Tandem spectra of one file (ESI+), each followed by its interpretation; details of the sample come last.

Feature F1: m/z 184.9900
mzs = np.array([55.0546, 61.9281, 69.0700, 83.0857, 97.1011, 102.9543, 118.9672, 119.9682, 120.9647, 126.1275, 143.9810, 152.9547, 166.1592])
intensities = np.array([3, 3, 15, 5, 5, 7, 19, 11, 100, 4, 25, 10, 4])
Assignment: Likely inorganic or metal-containing ion. RT = 535 s

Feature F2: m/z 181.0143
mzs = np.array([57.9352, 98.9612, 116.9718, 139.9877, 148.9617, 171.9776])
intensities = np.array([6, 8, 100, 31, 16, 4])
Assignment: Likely inorganic or metal-containing ion. RT = 538 s

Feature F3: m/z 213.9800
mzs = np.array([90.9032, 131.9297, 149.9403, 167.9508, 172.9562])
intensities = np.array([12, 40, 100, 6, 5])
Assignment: Likely inorganic or metal-containing ion. RT = 539 s

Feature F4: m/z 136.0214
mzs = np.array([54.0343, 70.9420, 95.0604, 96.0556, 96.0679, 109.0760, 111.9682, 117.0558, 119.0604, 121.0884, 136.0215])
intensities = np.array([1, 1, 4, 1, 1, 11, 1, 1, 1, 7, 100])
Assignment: Best ion formula, uncertain: C7H6NS+. RT = 540 s

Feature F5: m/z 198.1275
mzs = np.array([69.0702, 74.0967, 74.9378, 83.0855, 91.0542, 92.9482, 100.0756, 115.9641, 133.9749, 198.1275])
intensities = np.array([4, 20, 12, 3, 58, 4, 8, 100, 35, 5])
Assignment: Ion formula C14H16N+; adduct and structure open. Some main peaks are unassigned, so the spectrum may be mixed. RT = 541 s

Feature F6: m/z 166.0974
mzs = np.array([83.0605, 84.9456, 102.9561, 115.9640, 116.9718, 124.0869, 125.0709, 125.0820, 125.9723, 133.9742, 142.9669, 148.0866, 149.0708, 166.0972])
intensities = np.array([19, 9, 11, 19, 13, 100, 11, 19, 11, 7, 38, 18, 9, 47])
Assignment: Ion C8H12N3O+, likely [M+H]+ of C8H11N3O; structure open. RT = 543 s.
Peak assignments: m/z 83.0605 C4H7N2+ (C4H5NO lost); m/z 124.0869 C6H10N3+ (C2H2O lost); m/z 125.0709 C6H9N2O+ (C2H3N lost); m/z 148.0866 C8H10N3+ (H2O lost); m/z 149.0708 C8H9N2O+ (NH3 lost); m/z 166.0972 C8H12N3O+ precursor

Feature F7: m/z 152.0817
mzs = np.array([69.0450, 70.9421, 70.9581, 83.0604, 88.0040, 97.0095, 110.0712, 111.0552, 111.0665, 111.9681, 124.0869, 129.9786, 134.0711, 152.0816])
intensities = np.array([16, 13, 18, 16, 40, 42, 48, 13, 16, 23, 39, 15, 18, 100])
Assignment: Best ion formula, uncertain: C7H10N3O+. RT = 544 s

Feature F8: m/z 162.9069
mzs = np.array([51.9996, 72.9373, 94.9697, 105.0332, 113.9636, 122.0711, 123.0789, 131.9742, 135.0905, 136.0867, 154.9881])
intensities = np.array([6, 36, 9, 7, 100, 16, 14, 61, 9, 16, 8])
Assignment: Likely inorganic or metal-containing ion. RT = 545 s

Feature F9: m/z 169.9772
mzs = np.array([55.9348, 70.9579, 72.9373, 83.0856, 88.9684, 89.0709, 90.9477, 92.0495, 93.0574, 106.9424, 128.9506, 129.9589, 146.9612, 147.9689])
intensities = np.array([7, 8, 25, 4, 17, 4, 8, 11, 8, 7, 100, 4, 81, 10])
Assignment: Likely inorganic or metal-containing ion. RT = 547 s

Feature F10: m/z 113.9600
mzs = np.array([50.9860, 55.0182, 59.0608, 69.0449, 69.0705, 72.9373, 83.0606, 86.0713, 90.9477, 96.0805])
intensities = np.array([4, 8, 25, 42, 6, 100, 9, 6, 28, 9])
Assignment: Likely inorganic or metal-containing ion. RT = 547 s

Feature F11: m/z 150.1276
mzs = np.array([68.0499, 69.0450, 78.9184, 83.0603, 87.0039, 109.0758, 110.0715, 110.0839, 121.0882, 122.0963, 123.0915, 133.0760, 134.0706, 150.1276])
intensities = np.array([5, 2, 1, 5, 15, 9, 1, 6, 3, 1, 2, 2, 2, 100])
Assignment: Best ion formula, uncertain: C10H16N+. RT = 548 s

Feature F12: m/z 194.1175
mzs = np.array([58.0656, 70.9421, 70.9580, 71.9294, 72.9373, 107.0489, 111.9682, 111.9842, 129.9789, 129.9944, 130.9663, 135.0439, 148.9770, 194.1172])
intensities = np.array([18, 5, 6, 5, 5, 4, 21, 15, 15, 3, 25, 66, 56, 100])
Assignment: [M]+ of C11H16NO2; best candidate, uncertain: (4-carboxyphenyl)methyl-trimethylazanium, C[N+](C)(C)Cc1ccc(C(=O)O)cc1. RT = 550 s

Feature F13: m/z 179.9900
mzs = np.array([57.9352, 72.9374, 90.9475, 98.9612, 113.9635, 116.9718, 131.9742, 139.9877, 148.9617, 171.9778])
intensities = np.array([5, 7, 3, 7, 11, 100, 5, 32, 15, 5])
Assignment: Likely inorganic or metal-containing ion. RT = 550 s

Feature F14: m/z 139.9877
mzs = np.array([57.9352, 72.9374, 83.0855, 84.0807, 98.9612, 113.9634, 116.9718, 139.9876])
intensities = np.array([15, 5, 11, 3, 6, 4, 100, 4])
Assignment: Likely inorganic or metal-containing ion. This scan alone may not settle the call. RT = 551 s

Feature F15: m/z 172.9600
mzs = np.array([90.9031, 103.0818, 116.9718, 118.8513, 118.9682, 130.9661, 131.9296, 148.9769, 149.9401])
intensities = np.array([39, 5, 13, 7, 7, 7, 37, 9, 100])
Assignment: Likely inorganic or metal-containing ion. RT = 554 s

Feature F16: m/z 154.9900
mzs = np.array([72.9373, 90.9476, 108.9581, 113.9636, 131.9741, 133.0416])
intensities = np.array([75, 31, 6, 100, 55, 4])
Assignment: Likely inorganic or metal-containing ion. RT = 558 s

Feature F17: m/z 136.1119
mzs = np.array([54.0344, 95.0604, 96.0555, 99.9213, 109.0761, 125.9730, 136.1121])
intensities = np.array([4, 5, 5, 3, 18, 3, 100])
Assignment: Best ion formula, uncertain: C9H14N+. RT = 559 s

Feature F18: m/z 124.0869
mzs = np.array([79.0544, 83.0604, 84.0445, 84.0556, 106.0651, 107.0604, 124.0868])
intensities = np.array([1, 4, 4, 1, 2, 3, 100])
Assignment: Ion formula C6H10N3+; adduct and structure open. Class: Diazines. RT = 565 s.
Peak assignments: m/z 83.0604 C4H7N2+ (C2H3N lost); m/z 84.0556 C3H6N3+ (C3H4 lost); m/z 107.0604 C6H7N2+ (NH3 lost); m/z 124.0868 C6H10N3+ precursor

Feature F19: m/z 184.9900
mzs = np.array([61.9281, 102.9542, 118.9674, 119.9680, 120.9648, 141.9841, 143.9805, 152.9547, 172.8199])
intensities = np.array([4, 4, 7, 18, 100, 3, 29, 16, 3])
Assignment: Likely inorganic or metal-containing ion. RT = 565 s

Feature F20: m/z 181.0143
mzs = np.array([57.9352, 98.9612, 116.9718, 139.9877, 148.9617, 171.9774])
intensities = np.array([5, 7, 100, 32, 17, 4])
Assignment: Likely inorganic or metal-containing ion. RT = 568 s

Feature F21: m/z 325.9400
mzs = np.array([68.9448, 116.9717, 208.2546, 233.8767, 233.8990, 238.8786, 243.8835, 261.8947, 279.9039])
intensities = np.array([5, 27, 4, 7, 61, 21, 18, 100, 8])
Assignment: Likely inorganic or metal-containing ion. RT = 573 s

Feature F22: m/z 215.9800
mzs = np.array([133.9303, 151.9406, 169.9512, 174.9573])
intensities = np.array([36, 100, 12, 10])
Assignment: Likely inorganic or metal-containing ion. RT = 574 s

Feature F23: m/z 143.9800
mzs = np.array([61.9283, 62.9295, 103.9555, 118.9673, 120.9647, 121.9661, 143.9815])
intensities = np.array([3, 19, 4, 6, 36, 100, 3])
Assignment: Likely inorganic or metal-containing ion. RT = 575 s

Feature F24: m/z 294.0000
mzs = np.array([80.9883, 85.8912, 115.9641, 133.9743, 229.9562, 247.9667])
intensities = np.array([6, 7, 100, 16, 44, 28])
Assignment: Likely inorganic or metal-containing ion. RT = 579 s

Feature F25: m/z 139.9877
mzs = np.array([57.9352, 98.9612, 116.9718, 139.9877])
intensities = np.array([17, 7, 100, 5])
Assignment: Likely inorganic or metal-containing ion. RT = 581 s

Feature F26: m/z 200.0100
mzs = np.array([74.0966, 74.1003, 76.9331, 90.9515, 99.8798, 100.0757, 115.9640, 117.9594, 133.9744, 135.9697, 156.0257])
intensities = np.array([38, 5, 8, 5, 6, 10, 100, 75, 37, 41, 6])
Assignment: Likely inorganic or metal-containing ion. RT = 582 s

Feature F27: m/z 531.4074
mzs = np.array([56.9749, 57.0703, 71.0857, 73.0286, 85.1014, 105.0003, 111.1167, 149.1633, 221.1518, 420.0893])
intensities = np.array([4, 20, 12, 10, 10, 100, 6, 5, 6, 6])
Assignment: [M+H]+ of C30H58O5S; probably CCCCCCCCCCCCOC(=O)CCSCCC(=O)OCCCCCCC(O)CCCCC or a near isomer. Class: Carboxylic acids and derivatives. RT = 583 s.
Peak assignments: m/z 57.0703 C4H9+; m/z 71.0857 C5H11+; m/z 73.0286 C3H5O2+; m/z 85.1014 C6H13+; m/z 105.0003 C3H5O2S+; m/z 111.1167 C8H15+
Candidates for C30H58O5S [M+H]+, with the chance of each: Didodecyl 3,3'-sulphinylbispropionate, CCCCCCCCCCCCOC(=O)CC[S+]([O-])CCC(=O)OCCCCCCCCCCCC 30%; CCCCCCCCCCCCOC(=O)CCSCCC(=O)OCCCCCCC(O)CCCCC 5%; CCCCCCCCCCCCOC(=O)CCSCC(O)C(=O)OCCCCCCCCCCCC 4%; CC(C)CCCCCCCCCOC(=O)CC[S+]([O-])CCC(=O)OCCCCCCCCCC(C)C (in silico) 3%; CCCCCCCCCCCCOC(=O)CCSCCC(=O)OCCCCCCCCCCCCO (in silico) 3%; something else 55%

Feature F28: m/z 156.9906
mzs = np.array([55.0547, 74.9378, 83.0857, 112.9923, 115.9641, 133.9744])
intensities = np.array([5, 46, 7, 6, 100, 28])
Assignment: Likely inorganic or metal-containing ion. RT = 588 s

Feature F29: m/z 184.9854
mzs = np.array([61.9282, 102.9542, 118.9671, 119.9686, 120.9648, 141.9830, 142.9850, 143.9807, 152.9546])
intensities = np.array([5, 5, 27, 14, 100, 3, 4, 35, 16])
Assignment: Likely inorganic or metal-containing ion. RT = 595 s

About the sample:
Sample origin: Homo sapiens
MS platform: Q Exactive
Time: Visit2
Extract: methanol-water (4:1)
Material: blood plasma
Method: C18 positive mode Q Exactive
Sampling clock time: 5:20
Clinical group: sleep deprivation
Data set: ONR Primary - Human-Plasma
